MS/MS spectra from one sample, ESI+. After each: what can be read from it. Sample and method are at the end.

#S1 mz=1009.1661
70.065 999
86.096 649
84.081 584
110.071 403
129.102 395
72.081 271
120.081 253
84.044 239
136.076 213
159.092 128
Fragments with one fitting formula: 159.092 C10H11N2+, 136.076 C8H10NO+, 129.102 C6H13N2O+, 120.081 C8H10N+, 86.096 C5H12N+, 84.081 C5H10N+, 84.044 C4H6NO+, 72.081 C4H10N+, 70.065 C4H8N+. Often a marker: 136.076 (tyrosine immonium), 120.081 (phenylalanine immonium), 86.096 (leucine or isoleucine immonium); isomers are possible. No formula scored well. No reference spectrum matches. Retention time: 5.5 min.

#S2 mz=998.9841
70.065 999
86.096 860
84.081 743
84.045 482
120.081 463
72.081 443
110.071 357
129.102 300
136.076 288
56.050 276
Fragments with one fitting formula: 120.081 C8H10N+, 86.096 C5H12N+, 84.081 C5H10N+, 84.045 C4H6NO+, 72.081 C4H10N+, 70.065 C4H8N+, 56.050 C3H6N+. Often a marker: 120.081 (phenylalanine immonium), 86.096 (leucine or isoleucine immonium), 84.081 (lysine or pipecolate immonium); isomers are possible. No formula scored well. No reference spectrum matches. Retention time: 5.6 min.

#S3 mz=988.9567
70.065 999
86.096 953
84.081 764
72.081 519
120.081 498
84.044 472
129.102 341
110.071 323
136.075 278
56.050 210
Fragments with one fitting formula: 120.081 C8H10N+, 86.096 C5H12N+, 84.081 C5H10N+, 84.044 C4H6NO+, 72.081 C4H10N+, 70.065 C4H8N+, 56.050 C3H6N+. Often a marker: 120.081 (phenylalanine immonium), 86.096 (leucine or isoleucine immonium), 84.081 (lysine or pipecolate immonium); isomers are possible. No formula scored well. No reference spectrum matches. Retention time: 5.5 min.

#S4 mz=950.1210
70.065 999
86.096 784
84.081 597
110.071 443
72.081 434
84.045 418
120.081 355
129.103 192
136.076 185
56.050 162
Fragments with one fitting formula: 136.076 C8H10NO+, 129.103 C6H13N2O+, 120.081 C8H10N+, 86.096 C5H12N+, 84.081 C5H10N+, 84.045 C4H6NO+, 72.081 C4H10N+, 70.065 C4H8N+, 56.050 C3H6N+. Often a marker: 136.076 (tyrosine immonium), 120.081 (phenylalanine immonium), 86.096 (leucine or isoleucine immonium); isomers are possible. No formula scored well. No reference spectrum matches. Retention time: 5.5 min.

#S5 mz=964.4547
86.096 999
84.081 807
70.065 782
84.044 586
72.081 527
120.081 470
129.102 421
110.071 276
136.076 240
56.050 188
Fragments with one fitting formula: 136.076 C8H10NO+, 129.102 C6H13N2O+, 120.081 C8H10N+, 86.096 C5H12N+, 84.081 C5H10N+, 84.044 C4H6NO+, 72.081 C4H10N+, 70.065 C4H8N+, 56.050 C3H6N+. Often a marker: 136.076 (tyrosine immonium), 120.081 (phenylalanine immonium), 86.096 (leucine or isoleucine immonium); isomers are possible. No formula scored well. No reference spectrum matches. Retention time: 5.5 min.

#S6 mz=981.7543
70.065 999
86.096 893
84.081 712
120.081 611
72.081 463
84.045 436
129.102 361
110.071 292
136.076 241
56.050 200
Fragments with one fitting formula: 120.081 C8H10N+, 86.096 C5H12N+, 84.081 C5H10N+, 84.045 C4H6NO+, 72.081 C4H10N+, 70.065 C4H8N+, 56.050 C3H6N+. Often a marker: 120.081 (phenylalanine immonium), 86.096 (leucine or isoleucine immonium), 84.081 (lysine or pipecolate immonium); isomers are possible. No formula scored well. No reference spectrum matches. Retention time: 5.4 min.

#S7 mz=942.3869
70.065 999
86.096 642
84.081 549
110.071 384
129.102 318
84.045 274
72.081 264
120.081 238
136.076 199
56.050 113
Fragments with one fitting formula: 136.076 C8H10NO+, 129.102 C6H13N2O+, 120.081 C8H10N+, 86.096 C5H12N+, 84.081 C5H10N+, 84.045 C4H6NO+, 72.081 C4H10N+, 70.065 C4H8N+, 56.050 C3H6N+. Often a marker: 136.076 (tyrosine immonium), 120.081 (phenylalanine immonium), 86.096 (leucine or isoleucine immonium); isomers are possible. No formula scored well. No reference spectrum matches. Retention time: 5.4 min.

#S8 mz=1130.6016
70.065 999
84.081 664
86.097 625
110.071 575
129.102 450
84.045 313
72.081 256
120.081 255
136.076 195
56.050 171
Fragments with one fitting formula: 120.081 C8H10N+, 86.097 C5H12N+, 84.081 C5H10N+, 84.045 C4H6NO+, 72.081 C4H10N+, 70.065 C4H8N+, 56.050 C3H6N+. Often a marker: 120.081 (phenylalanine immonium), 86.097 (leucine or isoleucine immonium), 84.081 (lysine or pipecolate immonium); isomers are possible. No formula scored well. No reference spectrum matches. Retention time: 5.5 min.

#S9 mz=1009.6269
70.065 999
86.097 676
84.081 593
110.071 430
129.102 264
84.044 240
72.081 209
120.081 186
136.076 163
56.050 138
Fragments with one fitting formula: 136.076 C8H10NO+, 120.081 C8H10N+, 86.097 C5H12N+, 84.081 C5H10N+, 84.044 C4H6NO+, 72.081 C4H10N+, 70.065 C4H8N+, 56.050 C3H6N+. Often a marker: 136.076 (tyrosine immonium), 120.081 (phenylalanine immonium), 86.097 (leucine or isoleucine immonium); isomers are possible. No formula scored well. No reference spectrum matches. Retention time: 5.4 min.

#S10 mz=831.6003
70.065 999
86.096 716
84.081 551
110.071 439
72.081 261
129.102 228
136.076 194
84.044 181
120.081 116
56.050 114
Fragments with one fitting formula: 136.076 C8H10NO+, 120.081 C8H10N+, 86.096 C5H12N+, 84.081 C5H10N+, 84.044 C4H6NO+, 72.081 C4H10N+, 70.065 C4H8N+, 56.050 C3H6N+. Often a marker: 136.076 (tyrosine immonium), 86.096 (leucine or isoleucine immonium), 84.081 (lysine or pipecolate immonium); isomers are possible. No formula scored well. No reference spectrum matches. Retention time: 5.4 min.

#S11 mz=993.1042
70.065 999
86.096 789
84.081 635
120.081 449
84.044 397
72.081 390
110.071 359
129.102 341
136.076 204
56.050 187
Fragments with one fitting formula: 136.076 C8H10NO+, 120.081 C8H10N+, 86.096 C5H12N+, 84.081 C5H10N+, 84.044 C4H6NO+, 72.081 C4H10N+, 70.065 C4H8N+, 56.050 C3H6N+. Often a marker: 136.076 (tyrosine immonium), 120.081 (phenylalanine immonium), 86.096 (leucine or isoleucine immonium); isomers are possible. No formula scored well. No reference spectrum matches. Retention time: 5.5 min.

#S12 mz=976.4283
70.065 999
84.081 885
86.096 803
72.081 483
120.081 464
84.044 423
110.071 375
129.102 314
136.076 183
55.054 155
Fragments with one fitting formula: 129.102 C6H13N2O+, 120.081 C8H10N+, 86.096 C5H12N+, 84.081 C5H10N+, 84.044 C4H6NO+, 72.081 C4H10N+, 70.065 C4H8N+, 55.054 C4H7+. Often a marker: 120.081 (phenylalanine immonium), 86.096 (leucine or isoleucine immonium), 84.081 (lysine or pipecolate immonium); isomers are possible. No formula scored well. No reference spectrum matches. Retention time: 5.5 min.

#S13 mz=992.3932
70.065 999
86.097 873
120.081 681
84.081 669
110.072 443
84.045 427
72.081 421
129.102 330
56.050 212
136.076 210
Fragments with one fitting formula: 136.076 C8H10NO+, 120.081 C8H10N+, 86.097 C5H12N+, 84.081 C5H10N+, 84.045 C4H6NO+, 72.081 C4H10N+, 70.065 C4H8N+, 56.050 C3H6N+. Often a marker: 136.076 (tyrosine immonium), 120.081 (phenylalanine immonium), 86.097 (leucine or isoleucine immonium); isomers are possible. No formula scored well. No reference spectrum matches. Retention time: 5.5 min.

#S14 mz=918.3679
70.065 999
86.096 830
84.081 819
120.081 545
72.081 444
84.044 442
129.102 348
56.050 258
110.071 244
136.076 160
Fragments with one fitting formula: 136.076 C8H10NO+, 129.102 C6H13N2O+, 120.081 C8H10N+, 86.096 C5H12N+, 84.081 C5H10N+, 84.044 C4H6NO+, 72.081 C4H10N+, 70.065 C4H8N+, 56.050 C3H6N+. Often a marker: 136.076 (tyrosine immonium), 120.081 (phenylalanine immonium), 86.096 (leucine or isoleucine immonium); isomers are possible. No formula scored well. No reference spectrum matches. Retention time: 5.4 min.

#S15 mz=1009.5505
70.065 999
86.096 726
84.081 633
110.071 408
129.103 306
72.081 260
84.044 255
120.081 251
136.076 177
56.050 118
Fragments with one fitting formula: 136.076 C8H10NO+, 129.103 C6H13N2O+, 120.081 C8H10N+, 86.096 C5H12N+, 84.081 C5H10N+, 84.044 C4H6NO+, 72.081 C4H10N+, 70.065 C4H8N+, 56.050 C3H6N+. Often a marker: 136.076 (tyrosine immonium), 120.081 (phenylalanine immonium), 86.096 (leucine or isoleucine immonium); isomers are possible. No formula scored well. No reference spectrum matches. Retention time: 5.5 min.

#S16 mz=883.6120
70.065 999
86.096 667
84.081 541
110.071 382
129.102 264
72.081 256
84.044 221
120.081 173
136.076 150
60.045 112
Fragments with one fitting formula: 120.081 C8H10N+, 86.096 C5H12N+, 84.081 C5H10N+, 84.044 C4H6NO+, 72.081 C4H10N+, 70.065 C4H8N+, 60.045 C2H6NO+. Often a marker: 120.081 (phenylalanine immonium), 86.096 (leucine or isoleucine immonium), 84.081 (lysine or pipecolate immonium); isomers are possible. No formula scored well. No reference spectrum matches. Retention time: 5.4 min.

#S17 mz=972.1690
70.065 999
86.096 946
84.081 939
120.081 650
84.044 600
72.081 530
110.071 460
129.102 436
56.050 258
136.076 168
Fragments with one fitting formula: 136.076 C8H10NO+, 120.081 C8H10N+, 86.096 C5H12N+, 84.081 C5H10N+, 84.044 C4H6NO+, 72.081 C4H10N+, 70.065 C4H8N+, 56.050 C3H6N+. Often a marker: 136.076 (tyrosine immonium), 120.081 (phenylalanine immonium), 86.096 (leucine or isoleucine immonium); isomers are possible. No formula scored well. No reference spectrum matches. Retention time: 5.4 min.

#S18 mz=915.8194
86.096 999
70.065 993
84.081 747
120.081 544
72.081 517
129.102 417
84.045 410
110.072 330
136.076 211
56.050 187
Fragments with one fitting formula: 129.102 C6H13N2O+, 120.081 C8H10N+, 86.096 C5H12N+, 84.081 C5H10N+, 84.045 C4H6NO+, 72.081 C4H10N+, 70.065 C4H8N+, 56.050 C3H6N+. Often a marker: 120.081 (phenylalanine immonium), 86.096 (leucine or isoleucine immonium), 84.081 (lysine or pipecolate immonium); isomers are possible. No formula scored well. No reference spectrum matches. Retention time: 5.4 min.

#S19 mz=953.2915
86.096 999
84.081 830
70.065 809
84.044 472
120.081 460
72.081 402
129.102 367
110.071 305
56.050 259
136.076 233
Fragments with one fitting formula: 120.081 C8H10N+, 86.096 C5H12N+, 84.081 C5H10N+, 84.044 C4H6NO+, 72.081 C4H10N+, 70.065 C4H8N+, 56.050 C3H6N+. Often a marker: 120.081 (phenylalanine immonium), 86.096 (leucine or isoleucine immonium), 84.081 (lysine or pipecolate immonium); isomers are possible. No formula scored well. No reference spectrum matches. Retention time: 5.5 min.

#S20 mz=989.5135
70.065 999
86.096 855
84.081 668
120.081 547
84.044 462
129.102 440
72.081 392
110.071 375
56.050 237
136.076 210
Fragments with one fitting formula: 120.081 C8H10N+, 86.096 C5H12N+, 84.081 C5H10N+, 84.044 C4H6NO+, 72.081 C4H10N+, 70.065 C4H8N+, 56.050 C3H6N+. Often a marker: 120.081 (phenylalanine immonium), 86.096 (leucine or isoleucine immonium), 84.081 (lysine or pipecolate immonium); isomers are possible. No formula scored well. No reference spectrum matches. Retention time: 5.6 min.

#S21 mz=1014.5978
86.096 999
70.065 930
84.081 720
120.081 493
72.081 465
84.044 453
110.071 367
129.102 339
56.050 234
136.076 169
Fragments with one fitting formula: 120.081 C8H10N+, 86.096 C5H12N+, 84.081 C5H10N+, 84.044 C4H6NO+, 72.081 C4H10N+, 70.065 C4H8N+, 56.050 C3H6N+. Often a marker: 120.081 (phenylalanine immonium), 86.096 (leucine or isoleucine immonium), 84.081 (lysine or pipecolate immonium); isomers are possible. No formula scored well. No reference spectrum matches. Retention time: 5.4 min.

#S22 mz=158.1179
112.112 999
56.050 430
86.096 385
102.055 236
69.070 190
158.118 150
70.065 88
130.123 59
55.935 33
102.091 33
C8H16NO2+; most likely C8H15NO2 as [M+H]+. No structure assigned. Retention time: 5.5 min.
Peaks:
158.118 C8H16NO2+ (precursor)
130.123 C7H16NO+ loss of CO
112.112 C7H14N+ loss of CH2O2
102.055 C4H8NO2+ loss of C4H8
86.096 C5H12N+ loss of C3H4O2
70.065 C4H8N+ loss of C4H8O2
69.070 C5H9+ loss of C3H7NO2
56.050 C3H6N+
Possible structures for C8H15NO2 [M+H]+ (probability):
2-(ethenylamino)-4-methylpentanoic acid, C=CNC(CC(C)C)C(=O)O (0.13)
2-methyl-4-(2-methylpropyl)-1,3-oxazolidin-5-one, CC(C)CC1NC(C)OC1=O (0.04)
something else (0.83)

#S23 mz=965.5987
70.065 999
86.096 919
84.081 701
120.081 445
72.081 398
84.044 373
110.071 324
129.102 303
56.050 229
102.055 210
Fragments with one fitting formula: 129.102 C6H13N2O+, 120.081 C8H10N+, 110.071 C5H8N3+, 102.055 C4H8NO2+, 86.096 C5H12N+, 84.081 C5H10N+, 84.044 C4H6NO+, 72.081 C4H10N+, 70.065 C4H8N+, 56.050 C3H6N+. Often a marker: 120.081 (phenylalanine immonium), 110.071 (histidine immonium), 86.096 (leucine or isoleucine immonium); isomers are possible. No formula scored well. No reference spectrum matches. Retention time: 5.5 min.

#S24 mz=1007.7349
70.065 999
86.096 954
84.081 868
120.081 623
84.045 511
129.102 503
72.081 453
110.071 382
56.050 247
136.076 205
Fragments with one fitting formula: 136.076 C8H10NO+, 129.102 C6H13N2O+, 120.081 C8H10N+, 86.096 C5H12N+, 84.081 C5H10N+, 84.045 C4H6NO+, 72.081 C4H10N+, 70.065 C4H8N+, 56.050 C3H6N+. Often a marker: 136.076 (tyrosine immonium), 120.081 (phenylalanine immonium), 86.096 (leucine or isoleucine immonium); isomers are possible. No formula scored well. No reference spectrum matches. Retention time: 5.5 min.

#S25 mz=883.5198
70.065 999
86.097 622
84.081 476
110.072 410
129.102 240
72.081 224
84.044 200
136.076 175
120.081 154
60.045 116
Fragments with one fitting formula: 120.081 C8H10N+, 86.097 C5H12N+, 84.081 C5H10N+, 84.044 C4H6NO+, 72.081 C4H10N+, 70.065 C4H8N+, 60.045 C2H6NO+. Often a marker: 120.081 (phenylalanine immonium), 86.097 (leucine or isoleucine immonium), 84.081 (lysine or pipecolate immonium); isomers are possible. No formula scored well. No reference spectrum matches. Retention time: 5.5 min.

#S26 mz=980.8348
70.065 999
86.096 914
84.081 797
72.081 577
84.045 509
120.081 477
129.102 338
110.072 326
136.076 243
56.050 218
Fragments with one fitting formula: 136.076 C8H10NO+, 120.081 C8H10N+, 86.096 C5H12N+, 84.081 C5H10N+, 84.045 C4H6NO+, 72.081 C4H10N+, 70.065 C4H8N+, 56.050 C3H6N+. Often a marker: 136.076 (tyrosine immonium), 120.081 (phenylalanine immonium), 86.096 (leucine or isoleucine immonium); isomers are possible. No formula scored well. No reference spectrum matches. Retention time: 5.5 min.

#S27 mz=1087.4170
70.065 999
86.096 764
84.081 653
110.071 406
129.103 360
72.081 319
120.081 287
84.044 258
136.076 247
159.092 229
Fragments with one fitting formula: 159.092 C10H11N2+, 129.103 C6H13N2O+, 120.081 C8H10N+, 86.096 C5H12N+, 84.081 C5H10N+, 84.044 C4H6NO+, 72.081 C4H10N+, 70.065 C4H8N+. Often a marker: 159.092 (tryptophan immonium), 120.081 (phenylalanine immonium), 86.096 (leucine or isoleucine immonium); isomers are possible. No formula scored well. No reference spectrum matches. Retention time: 5.6 min.

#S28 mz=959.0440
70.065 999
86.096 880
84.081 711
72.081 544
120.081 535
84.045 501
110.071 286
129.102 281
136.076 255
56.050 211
Fragments with one fitting formula: 136.076 C8H10NO+, 120.081 C8H10N+, 110.071 C5H8N3+, 86.096 C5H12N+, 84.081 C5H10N+, 84.045 C4H6NO+, 72.081 C4H10N+, 70.065 C4H8N+, 56.050 C3H6N+. Often a marker: 136.076 (tyrosine immonium), 120.081 (phenylalanine immonium), 110.071 (histidine immonium); isomers are possible. No formula scored well. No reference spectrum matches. Retention time: 5.5 min.

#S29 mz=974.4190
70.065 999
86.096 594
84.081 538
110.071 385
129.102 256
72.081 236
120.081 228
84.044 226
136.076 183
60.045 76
Fragments with one fitting formula: 136.076 C8H10NO+, 129.102 C6H13N2O+, 120.081 C8H10N+, 86.096 C5H12N+, 84.081 C5H10N+, 84.044 C4H6NO+, 72.081 C4H10N+, 70.065 C4H8N+, 60.045 C2H6NO+. Often a marker: 136.076 (tyrosine immonium), 120.081 (phenylalanine immonium), 86.096 (leucine or isoleucine immonium); isomers are possible. No formula scored well. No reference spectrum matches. Retention time: 5.5 min.

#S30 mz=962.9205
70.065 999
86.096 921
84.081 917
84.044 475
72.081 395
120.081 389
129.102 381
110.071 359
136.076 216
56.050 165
Fragments with one fitting formula: 120.081 C8H10N+, 110.071 C5H8N3+, 86.096 C5H12N+, 84.081 C5H10N+, 84.044 C4H6NO+, 72.081 C4H10N+, 70.065 C4H8N+, 56.050 C3H6N+. Often a marker: 120.081 (phenylalanine immonium), 110.071 (histidine immonium), 86.096 (leucine or isoleucine immonium); isomers are possible. No formula scored well. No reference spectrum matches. Retention time: 5.5 min.

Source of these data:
Acquired on: Q Exactive
Sample metadata: run type: blank
Title: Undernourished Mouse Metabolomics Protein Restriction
